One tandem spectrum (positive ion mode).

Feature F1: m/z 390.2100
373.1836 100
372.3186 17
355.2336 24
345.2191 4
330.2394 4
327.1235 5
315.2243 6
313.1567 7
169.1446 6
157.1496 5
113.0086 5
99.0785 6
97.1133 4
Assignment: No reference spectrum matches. Formula: undetermined. Mass differences fit NH3 to 373.1836. By mass alone: 169.1446 C8H17N4+. RT = 1.0 min

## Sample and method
Sample origin: Homo sapiens
Acquired on: LTQ Velos ETD
Preparation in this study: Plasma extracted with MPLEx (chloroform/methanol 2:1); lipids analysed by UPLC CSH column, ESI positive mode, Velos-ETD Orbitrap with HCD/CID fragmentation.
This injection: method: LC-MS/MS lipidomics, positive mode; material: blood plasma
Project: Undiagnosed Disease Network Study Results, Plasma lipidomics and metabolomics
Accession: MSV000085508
